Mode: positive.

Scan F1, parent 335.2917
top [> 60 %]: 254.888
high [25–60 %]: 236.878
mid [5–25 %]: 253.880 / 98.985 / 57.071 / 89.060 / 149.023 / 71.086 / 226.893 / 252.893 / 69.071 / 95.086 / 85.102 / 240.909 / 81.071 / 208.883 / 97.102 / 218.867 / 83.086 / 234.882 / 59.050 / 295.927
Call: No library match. Formula: undetermined. Small ions: 95.086 C7H11+, 89.060 C4H9O2+, 71.086 C5H11+, 69.071 C5H9+, 57.071 C4H9+. Retention time: 54.1 min.

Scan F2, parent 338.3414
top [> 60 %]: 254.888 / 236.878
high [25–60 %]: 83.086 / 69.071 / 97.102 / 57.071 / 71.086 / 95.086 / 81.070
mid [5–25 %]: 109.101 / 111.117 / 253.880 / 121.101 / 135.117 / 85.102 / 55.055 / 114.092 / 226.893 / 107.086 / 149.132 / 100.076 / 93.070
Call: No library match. Formula: undetermined. Small ions: 97.102 C7H13+, 83.086 C6H11+, 71.086 C5H11+, 69.071 C5H9+, 57.071 C4H9+. Retention time: 54.1 min.

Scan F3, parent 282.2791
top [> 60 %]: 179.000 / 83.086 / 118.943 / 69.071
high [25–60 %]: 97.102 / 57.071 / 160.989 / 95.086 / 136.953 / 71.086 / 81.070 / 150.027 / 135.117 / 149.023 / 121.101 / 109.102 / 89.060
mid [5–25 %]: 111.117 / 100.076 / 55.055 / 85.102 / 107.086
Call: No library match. Formula: undetermined. Small ions: 97.102 C7H13+, 95.086 C7H11+, 83.086 C6H11+, 69.071 C5H9+, 57.071 C4H9+. Retention time: 54.1 min.

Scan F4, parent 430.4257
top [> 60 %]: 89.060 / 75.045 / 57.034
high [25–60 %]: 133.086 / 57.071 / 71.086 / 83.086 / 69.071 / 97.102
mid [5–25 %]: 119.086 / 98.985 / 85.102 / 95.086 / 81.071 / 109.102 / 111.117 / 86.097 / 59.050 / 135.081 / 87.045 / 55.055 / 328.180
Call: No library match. Formula: undetermined. Small ions: 89.060 C4H9O2+, 75.045 C3H7O2+, 71.086 C5H11+, 57.071 C4H9+, 57.034 C3H5O+. Retention time: 54.2 min.

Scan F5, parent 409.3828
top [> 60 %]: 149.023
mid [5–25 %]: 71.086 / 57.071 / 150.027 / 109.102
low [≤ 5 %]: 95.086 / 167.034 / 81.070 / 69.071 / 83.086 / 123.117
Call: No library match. Formula: undetermined. Small ions: 109.102 C8H13+, 71.086 C5H11+, 57.071 C4H9+. Retention time: 54.2 min.

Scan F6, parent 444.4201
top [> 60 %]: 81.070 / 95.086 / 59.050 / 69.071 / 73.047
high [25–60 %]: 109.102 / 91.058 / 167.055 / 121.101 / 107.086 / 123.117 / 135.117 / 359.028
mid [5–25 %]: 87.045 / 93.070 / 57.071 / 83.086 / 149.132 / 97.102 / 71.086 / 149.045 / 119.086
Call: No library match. Formula: undetermined. Small ions: 109.102 C8H13+, 95.086 C7H11+, 81.070 C6H9+, 69.071 C5H9+, 59.050 C3H7O+. Retention time: 54.2 min.

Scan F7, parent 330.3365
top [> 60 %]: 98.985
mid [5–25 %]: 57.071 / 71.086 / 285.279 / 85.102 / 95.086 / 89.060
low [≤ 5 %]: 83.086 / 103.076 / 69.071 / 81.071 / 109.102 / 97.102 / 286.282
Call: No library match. Formula: undetermined. Small ions: 95.086 C7H11+, 89.060 C4H9O2+, 85.102 C6H13+, 71.086 C5H11+, 57.071 C4H9+. Retention time: 54.2 min.

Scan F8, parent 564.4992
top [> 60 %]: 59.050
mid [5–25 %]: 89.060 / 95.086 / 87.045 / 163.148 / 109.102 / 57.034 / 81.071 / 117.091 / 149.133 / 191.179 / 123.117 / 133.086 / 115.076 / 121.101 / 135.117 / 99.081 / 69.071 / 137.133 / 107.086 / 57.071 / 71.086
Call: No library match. Formula: undetermined. Small ions: 109.102 C8H13+, 95.086 C7H11+, 89.060 C4H9O2+, 87.045 C4H7O2+, 59.050 C3H7O+. Retention time: 54.2 min.

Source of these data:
Species: Theonella swinhoei
Instrument: Q Exactive
Preparation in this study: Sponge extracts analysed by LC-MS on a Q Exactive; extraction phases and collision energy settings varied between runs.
Title: Theonella swinhoei (white chemotype)
MassIVE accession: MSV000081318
